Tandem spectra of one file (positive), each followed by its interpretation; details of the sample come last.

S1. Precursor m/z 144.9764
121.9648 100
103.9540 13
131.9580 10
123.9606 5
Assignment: Reads as inorganic or metal-containing ion. Elutes at 588 s.

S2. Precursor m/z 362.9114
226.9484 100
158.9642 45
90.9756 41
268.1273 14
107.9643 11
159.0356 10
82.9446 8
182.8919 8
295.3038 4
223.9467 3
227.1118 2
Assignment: Reads as inorganic or metal-containing ion. Elutes at 595 s.

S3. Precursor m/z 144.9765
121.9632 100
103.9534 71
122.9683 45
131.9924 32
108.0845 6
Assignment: Reads as inorganic or metal-containing ion. Elutes at 557 s.

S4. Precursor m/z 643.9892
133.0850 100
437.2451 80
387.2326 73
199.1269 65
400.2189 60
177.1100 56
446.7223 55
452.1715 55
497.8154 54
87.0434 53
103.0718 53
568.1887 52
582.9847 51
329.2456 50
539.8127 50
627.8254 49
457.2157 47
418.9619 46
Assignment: Fragments with one fitting formula: 87.0434 C4H7O2+. Elutes at 351 s.

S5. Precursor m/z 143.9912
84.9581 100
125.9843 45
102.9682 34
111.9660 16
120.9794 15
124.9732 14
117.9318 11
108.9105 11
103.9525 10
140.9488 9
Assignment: Reads as inorganic or metal-containing ion. Elutes at 601 s.

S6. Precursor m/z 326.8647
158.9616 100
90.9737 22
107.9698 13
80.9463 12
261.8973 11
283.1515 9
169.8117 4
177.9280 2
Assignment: Reads as inorganic or metal-containing ion. Elutes at 591 s.

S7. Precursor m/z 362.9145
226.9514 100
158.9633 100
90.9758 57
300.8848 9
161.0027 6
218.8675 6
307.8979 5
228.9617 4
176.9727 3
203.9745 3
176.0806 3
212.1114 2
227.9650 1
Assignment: Reads as inorganic or metal-containing ion. Elutes at 597 s.

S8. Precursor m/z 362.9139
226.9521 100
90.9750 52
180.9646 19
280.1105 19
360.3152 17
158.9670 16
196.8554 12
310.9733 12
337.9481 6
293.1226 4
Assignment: Reads as inorganic or metal-containing ion. Elutes at 593 s.

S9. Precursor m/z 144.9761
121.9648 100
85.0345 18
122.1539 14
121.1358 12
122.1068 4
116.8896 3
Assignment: Reads as inorganic or metal-containing ion. This scan alone may not settle the call. Elutes at 554 s.

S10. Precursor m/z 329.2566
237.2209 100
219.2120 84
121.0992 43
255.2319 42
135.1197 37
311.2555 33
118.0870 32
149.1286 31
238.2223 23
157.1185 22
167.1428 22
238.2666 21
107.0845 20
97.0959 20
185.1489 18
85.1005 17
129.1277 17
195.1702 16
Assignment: Fragments with one fitting formula: 118.0870 C5H12NO2+, 85.1005 C6H13+. Elutes at 405 s.

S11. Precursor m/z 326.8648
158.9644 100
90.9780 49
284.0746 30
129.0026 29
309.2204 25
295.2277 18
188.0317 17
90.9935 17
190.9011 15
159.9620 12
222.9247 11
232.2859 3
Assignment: Reads as inorganic or metal-containing ion. This scan alone may not settle the call. Elutes at 588 s.

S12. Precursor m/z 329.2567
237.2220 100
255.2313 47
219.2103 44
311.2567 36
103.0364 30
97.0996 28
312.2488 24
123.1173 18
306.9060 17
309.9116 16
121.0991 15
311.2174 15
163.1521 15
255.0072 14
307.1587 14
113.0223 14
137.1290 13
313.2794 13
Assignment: Fragments with one fitting formula: 97.0996 C7H13+. Ranked ion formulas (unconfirmed): C16H33N4O3+ 0.10. Elutes at 402 s.

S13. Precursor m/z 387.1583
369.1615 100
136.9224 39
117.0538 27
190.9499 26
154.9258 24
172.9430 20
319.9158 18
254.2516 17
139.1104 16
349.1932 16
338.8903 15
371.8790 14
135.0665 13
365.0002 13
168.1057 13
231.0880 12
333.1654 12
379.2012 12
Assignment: Fragments with one fitting formula: 117.0538 C5H9O3+. Elutes at 372 s.

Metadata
Organism or sample type: Homo sapiens
Instrument: maXis
Method: C18 reverse phase, ESI positive, maXis
Material: facial skin swab
Clinical group: healthy
Extract: ethanol-water 1:1
Project: Shiseido skin samples
Tags: skin, beauty products
